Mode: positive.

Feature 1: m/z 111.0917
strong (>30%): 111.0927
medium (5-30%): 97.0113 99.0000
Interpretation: Best ion formula, uncertain: C6H11N2+. This scan alone may not settle the call. Retention time: 9.8 min.

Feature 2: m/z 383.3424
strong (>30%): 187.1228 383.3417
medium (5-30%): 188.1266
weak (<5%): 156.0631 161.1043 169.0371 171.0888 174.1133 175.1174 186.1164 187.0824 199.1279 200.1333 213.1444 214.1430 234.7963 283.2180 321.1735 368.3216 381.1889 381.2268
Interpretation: Best ion formula, uncertain: C26H43N2+. This scan alone may not settle the call. Retention time: 9.8 min.
Assigned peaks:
187.1228 C12H15N2+
383.3417 C26H43N2+ precursor

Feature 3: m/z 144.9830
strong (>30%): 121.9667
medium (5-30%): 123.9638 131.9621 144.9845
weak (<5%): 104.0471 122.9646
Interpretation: Likely inorganic or metal-containing ion. Retention time: 9.8 min.

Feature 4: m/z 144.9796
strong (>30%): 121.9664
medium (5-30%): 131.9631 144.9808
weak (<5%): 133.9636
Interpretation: Likely inorganic or metal-containing ion. Retention time: 9.8 min.

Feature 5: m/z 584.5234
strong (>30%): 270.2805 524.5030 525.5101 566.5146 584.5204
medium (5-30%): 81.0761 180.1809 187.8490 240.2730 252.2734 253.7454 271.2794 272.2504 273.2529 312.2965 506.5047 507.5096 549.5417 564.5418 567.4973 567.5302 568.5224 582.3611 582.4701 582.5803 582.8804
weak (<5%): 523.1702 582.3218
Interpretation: Losses from the precursor: NH3 to 567.4973, H2O to 566.5146, C2H4O2 to 524.5030. No formula scored well. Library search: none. Retention time: 9.9 min.

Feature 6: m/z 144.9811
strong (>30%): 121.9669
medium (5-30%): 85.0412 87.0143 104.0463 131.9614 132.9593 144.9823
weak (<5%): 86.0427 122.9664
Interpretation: Likely inorganic or metal-containing ion. Retention time: 9.9 min.

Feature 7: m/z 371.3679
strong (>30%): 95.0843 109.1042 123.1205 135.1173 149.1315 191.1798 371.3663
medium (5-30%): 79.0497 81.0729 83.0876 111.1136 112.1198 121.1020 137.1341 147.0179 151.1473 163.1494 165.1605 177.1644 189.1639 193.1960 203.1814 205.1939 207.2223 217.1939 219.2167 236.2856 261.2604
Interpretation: Composition C27H47+; not identified further. This scan alone may not settle the call. Retention time: 9.9 min.

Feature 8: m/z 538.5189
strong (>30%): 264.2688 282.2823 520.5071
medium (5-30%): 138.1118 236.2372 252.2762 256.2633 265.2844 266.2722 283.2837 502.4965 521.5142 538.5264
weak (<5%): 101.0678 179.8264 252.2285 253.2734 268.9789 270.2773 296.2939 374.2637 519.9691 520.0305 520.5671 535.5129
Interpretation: Composition C34H68NO3+; not identified further. This scan alone may not settle the call. Retention time: 9.9 min.

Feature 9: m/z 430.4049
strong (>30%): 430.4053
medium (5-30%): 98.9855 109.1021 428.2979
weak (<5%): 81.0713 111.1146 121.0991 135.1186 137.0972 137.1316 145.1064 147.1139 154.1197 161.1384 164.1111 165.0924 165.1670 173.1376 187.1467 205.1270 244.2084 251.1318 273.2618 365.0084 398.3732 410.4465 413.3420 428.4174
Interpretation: Best ion formula, uncertain: C29H52NO+. This scan alone may not settle the call. Retention time: 10.0 min.

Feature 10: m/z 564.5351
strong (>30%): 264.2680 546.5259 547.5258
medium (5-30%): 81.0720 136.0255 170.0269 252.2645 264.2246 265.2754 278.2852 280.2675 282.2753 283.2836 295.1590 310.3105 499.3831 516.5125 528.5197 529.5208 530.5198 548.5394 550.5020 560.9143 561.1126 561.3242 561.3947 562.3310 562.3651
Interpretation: Composition C36H70NO3+; not identified further. Retention time: 10.0 min.

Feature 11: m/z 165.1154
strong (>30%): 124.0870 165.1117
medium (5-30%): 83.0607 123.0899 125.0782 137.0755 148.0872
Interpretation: Fragments with one fitting formula: 148.0872 C8H10N3+, 124.0870 C6H10N3+, 83.0607 C4H7N2+. No formula scored well. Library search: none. Retention time: 10.0 min.

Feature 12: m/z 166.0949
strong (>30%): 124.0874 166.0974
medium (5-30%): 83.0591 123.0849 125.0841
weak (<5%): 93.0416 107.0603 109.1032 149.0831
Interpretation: Ion C8H12N3O+, likely [M+H]+ of C8H11N3O; structure open. Retention time: 10.0 min.
Assigned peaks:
107.0603 C6H7N2+ loss of C2H5NO
124.0874 C6H10N3+ loss of C2H2O
166.0974 C8H12N3O+ precursor
Chance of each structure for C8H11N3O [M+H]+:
CC(=O)Nc1ccc(C)c(N)n1 (in silico) (8%)
CC(=O)Nc1cc(C)cc(N)n1 (in silico) (4%)
CC(=O)Nc1nc(N)ccc1C (in silico) (3%)
something else (85%)

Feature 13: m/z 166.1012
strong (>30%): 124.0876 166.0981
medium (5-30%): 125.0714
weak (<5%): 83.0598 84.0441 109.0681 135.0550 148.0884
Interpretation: No formula scored well. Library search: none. Retention time: 10.1 min.

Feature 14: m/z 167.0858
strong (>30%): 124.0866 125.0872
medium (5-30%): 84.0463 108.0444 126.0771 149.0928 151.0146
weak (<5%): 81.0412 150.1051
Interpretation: No formula scored well. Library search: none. Retention time: 10.1 min.

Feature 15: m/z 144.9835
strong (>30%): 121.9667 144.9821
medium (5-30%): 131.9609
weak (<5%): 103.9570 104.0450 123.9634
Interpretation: Best ion formula, uncertain: C5H2N2NaS+. This scan alone may not settle the call. Some main peaks are unassigned, so the spectrum may be mixed. Retention time: 10.1 min.

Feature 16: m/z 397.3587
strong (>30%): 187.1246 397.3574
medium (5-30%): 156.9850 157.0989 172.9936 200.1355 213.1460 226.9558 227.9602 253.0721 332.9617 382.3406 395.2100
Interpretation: Best ion formula, uncertain: C27H45N2+. This scan alone may not settle the call. Retention time: 10.1 min.

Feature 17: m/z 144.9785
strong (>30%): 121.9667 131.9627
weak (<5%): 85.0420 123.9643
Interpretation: Likely inorganic or metal-containing ion. Retention time: 10.2 min.

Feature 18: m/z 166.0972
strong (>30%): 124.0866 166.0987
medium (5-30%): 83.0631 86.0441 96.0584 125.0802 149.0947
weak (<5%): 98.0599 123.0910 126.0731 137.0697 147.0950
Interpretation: Ion C8H12N3O+, likely [M+H]+ of C8H11N3O; structure open. This scan alone may not settle the call. Retention time: 10.2 min.
Assigned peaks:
98.0599 C5H8NO+ loss of C3H4N2
123.0910 C7H11N2+ loss of HNCO
124.0866 C6H10N3+ loss of C2H2O
166.0987 C8H12N3O+ precursor

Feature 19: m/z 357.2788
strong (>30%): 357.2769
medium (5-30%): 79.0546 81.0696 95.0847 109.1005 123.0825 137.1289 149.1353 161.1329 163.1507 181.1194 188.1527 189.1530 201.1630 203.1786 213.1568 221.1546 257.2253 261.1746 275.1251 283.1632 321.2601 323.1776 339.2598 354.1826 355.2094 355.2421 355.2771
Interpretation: Fragments with one fitting formula: 161.1329 C12H17+, 81.0696 C6H9+, 79.0546 C6H7+. No formula scored well. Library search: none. Retention time: 10.3 min.

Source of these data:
Organism or sample type: Homo sapiens
Mass spectrometer: maXis
Study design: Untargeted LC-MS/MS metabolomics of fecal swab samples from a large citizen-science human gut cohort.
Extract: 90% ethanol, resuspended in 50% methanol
Material: feces
Clinical group: healthy
Dataset: AmericanGut3K dataset
